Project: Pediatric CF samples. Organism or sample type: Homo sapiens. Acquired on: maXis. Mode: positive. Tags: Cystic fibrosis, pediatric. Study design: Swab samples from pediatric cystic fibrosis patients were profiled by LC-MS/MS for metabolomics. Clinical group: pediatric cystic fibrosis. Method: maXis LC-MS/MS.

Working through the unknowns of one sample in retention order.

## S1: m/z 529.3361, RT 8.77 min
strong (>30%): 177.0538 [C10H9O3+] 179.0704 [C10H11O3+] 223.0595 [C11H11O5+] 251.0537 [C12H11O6+]
medium (5-30%): 151.0739 169.0518 178.0591 180.0699 195.0636 197.0782 205.0472 207.0649 [C11H11O4+] 224.0608 241.0719 252.0562 269.0667 279.1211 [C15H19O5+] 307.1170
weak (<5%): 233.0433 [C12H9O5+] 270.0693
Identity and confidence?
Ion formula probably C28H49O9+. This ion alone may not settle the call. Estimated probability 0.86.

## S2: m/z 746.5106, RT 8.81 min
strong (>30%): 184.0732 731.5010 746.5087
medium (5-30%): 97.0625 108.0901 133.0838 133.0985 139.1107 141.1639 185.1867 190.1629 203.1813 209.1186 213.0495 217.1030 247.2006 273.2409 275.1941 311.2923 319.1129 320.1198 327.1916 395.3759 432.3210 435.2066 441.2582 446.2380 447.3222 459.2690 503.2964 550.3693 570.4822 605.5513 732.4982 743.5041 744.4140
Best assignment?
Ion formula probably C43H73NO7P+.

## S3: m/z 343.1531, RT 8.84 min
strong (>30%): 105.0334 [C7H5O+]
medium (5-30%): 105.0583 106.0370 121.1010 [C9H13+] 122.0604 163.0732 170.1025
weak (<5%): 176.1187 201.2412
What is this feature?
[M+H]+ of C20H22O5; best candidate, uncertain: Di(propylene glycol) dibenzoate, CC(COCC(C)OC(=O)c1ccccc1)OC(=O)c1ccccc1. This scan alone may not settle the call. Estimated probability 0.57.
Chance of each structure for C20H22O5 [M+H]+: Di(propylene glycol) dibenzoate, CC(COCC(C)OC(=O)c1ccccc1)OC(=O)c1ccccc1, p=57%; 2-(2-benzoyloxypropoxy)propyl benzoate, CC(COC(=O)c1ccccc1)OCC(C)OC(=O)c1ccccc1, p=13%; 3-(3-benzoyloxypropoxy)propyl benzoate, O=C(OCCCOCCCOC(=O)c1ccccc1)c1ccccc1, p=10%; 2-(1-benzoyloxypropan-2-yloxy)propyl benzoate, CC(COC(=O)c1ccccc1)OC(C)COC(=O)c1ccccc1, p=5%; none of these, p=15%

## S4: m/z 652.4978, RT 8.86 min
strong (>30%): 309.2774 [C20H37O2+]
medium (5-30%): 133.0872 310.2816 337.1036 338.1067
Which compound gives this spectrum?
Tentatively CCCCCCCCC=CCCCCCCCC(=O)OCCOCCOCCOCCOCCOCCOCCOCCO or a related isomer (C34H66O10, [M+NH4]+). Estimated probability 0.59.
Chance of each structure for C34H66O10 [M+NH4]+: CCCCCCCCC=CCCCCCCCC(=O)OCCOCCOCCOCCOCCOCCOCCOCCO, p=59%; none of these, p=41%

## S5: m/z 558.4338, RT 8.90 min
strong (>30%): 127.1120 [C8H15O+] 191.1418 [C13H19O+] 209.1539 [C13H21O2+] 227.1660 [C16H21N+•] 301.2106
medium (5-30%): 91.0420 97.1020 109.1014 [C8H13+] 119.0841 123.0786 125.0020 127.0735 133.1024 135.1177 139.1144 145.1011 [C11H13+] 151.1137 155.1067 [C9H15O2+] 163.0694 169.1177 173.1348 189.0249 195.0658 210.1587 211.1254 221.1119 223.0709 227.0460 251.1389 288.1541 293.1449 300.2817 302.2173 459.2758 555.3433 555.3898
Annotation?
Ion formula probably C31H60NO7+. This scan alone may not settle the call. Estimated probability 0.72.

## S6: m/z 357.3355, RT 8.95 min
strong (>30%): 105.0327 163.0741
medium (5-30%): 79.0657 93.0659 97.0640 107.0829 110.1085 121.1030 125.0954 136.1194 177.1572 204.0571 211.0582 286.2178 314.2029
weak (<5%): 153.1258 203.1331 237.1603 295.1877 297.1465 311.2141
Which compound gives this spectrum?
Ion formula probably C22H45O3+. This scan alone may not settle the call.

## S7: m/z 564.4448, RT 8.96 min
strong (>30%): 207.1344 309.2766 [C20H37O2+]
medium (5-30%): 207.1000 [C12H15O3+] 208.1359 251.1225 310.2800
Which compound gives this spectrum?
Tentatively CCCCCCCCC=CCCCCCCCC(=O)OCCOCCOCCOCCOCCOCCO or a related isomer (C30H58O8, [M+NH4]+). Estimated probability 0.64.
Chance of each structure for C30H58O8 [M+NH4]+: CCCCCCCCC=CCCCCCCCC(=O)OCCOCCOCCOCCOCCOCCO, p=64%; none of these, p=36%

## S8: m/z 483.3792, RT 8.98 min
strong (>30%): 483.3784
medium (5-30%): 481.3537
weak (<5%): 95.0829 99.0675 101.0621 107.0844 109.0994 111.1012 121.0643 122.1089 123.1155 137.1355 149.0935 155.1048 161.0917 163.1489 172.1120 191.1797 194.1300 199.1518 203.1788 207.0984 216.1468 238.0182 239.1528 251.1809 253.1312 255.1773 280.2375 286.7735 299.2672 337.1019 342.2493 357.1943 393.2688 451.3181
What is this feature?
Ion formula probably C30H52NaO3+. This scan alone may not settle the call.

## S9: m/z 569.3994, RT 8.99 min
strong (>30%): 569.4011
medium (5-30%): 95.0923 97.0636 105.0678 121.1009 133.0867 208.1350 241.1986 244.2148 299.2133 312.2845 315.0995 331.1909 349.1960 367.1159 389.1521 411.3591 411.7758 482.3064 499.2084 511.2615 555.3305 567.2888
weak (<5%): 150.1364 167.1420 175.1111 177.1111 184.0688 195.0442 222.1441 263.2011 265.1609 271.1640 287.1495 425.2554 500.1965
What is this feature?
Ion formula C30H58NaO8+; adduct and structure open. This ion alone may not settle the call.

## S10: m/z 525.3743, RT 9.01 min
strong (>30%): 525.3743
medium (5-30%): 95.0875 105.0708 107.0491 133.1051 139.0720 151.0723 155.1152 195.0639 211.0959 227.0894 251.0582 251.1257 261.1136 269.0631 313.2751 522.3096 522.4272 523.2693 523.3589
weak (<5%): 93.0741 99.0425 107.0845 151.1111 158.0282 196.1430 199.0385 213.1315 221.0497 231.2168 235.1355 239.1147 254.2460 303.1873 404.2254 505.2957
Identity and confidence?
Ion formula probably C28H54NaO7+. This ion alone may not settle the call.

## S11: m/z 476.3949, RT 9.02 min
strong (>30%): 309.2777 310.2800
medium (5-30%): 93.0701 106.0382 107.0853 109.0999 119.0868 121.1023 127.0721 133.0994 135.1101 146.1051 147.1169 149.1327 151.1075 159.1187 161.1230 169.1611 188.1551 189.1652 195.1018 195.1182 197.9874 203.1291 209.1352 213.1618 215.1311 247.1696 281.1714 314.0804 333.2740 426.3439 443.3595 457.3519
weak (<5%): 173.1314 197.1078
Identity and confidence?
Ion formula probably C26H54NO6+. This scan alone may not settle the call. Much of the strong signal is not assigned to this ion.

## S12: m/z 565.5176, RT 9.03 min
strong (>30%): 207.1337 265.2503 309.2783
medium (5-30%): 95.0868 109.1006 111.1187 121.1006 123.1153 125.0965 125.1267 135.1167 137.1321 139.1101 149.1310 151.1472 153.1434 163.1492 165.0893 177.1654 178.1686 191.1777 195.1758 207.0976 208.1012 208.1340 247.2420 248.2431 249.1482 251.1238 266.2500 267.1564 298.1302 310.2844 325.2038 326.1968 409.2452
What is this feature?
Ion formula C36H69O4+; adduct and structure open.

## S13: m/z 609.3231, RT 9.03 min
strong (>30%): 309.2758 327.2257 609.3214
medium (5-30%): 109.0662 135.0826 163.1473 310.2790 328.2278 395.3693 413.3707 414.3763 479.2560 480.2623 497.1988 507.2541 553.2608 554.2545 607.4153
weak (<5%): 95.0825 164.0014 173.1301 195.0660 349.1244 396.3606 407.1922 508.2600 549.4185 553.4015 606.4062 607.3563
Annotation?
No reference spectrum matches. No formula scored well. Precursor loses C4H8 to 553.2608. Fragments with one fitting formula: 163.1473 C12H19+.

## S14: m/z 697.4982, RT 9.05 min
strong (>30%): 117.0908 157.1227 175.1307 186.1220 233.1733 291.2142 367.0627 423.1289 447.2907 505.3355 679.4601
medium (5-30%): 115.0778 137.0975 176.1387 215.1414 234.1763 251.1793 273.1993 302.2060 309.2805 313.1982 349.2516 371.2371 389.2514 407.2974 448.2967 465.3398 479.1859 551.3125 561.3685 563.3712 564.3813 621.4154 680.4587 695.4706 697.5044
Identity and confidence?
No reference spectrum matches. No formula scored well. Fragments with one fitting formula: 117.0908 C6H13O2+.

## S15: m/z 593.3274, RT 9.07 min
strong (>30%): 537.2645 [C26H42NaO10+ (C4H8 lost)] 593.3253 [C30H50NaO10+ precursor]
medium (5-30%): 238.0017 391.2070 [C20H32NaO6+] 419.1957 463.1907 [C22H32NaO9+] 481.2051 [C22H34NaO10+] 538.2629 591.3203
weak (<5%): 95.0834 113.0617 133.0834 149.1633 176.0438 190.9977 209.0069 [C9H5O6+] 231.0163 235.1265 255.0143 256.0132 262.9914 281.0092 301.1753 [C17H26NaO3+] 377.2073 393.1978 407.1265 425.1373 425.2052 435.1943 437.2277 464.1891 482.2127 491.2590 [C25H40NaO8+] 533.3533 539.2762 591.3893
Identity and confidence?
Ion formula probably C30H50NaO10+. Estimated probability 0.57.

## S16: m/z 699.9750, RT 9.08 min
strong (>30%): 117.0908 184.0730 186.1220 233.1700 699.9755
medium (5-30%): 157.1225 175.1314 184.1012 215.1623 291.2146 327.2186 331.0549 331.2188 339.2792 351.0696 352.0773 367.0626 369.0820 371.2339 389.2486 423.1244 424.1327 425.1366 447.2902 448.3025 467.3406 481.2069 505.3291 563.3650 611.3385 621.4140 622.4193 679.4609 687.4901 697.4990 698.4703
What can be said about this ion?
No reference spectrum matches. No formula scored well. Fragments with one fitting formula: 157.1225 C9H17O2+, 117.0908 C6H13O2+.
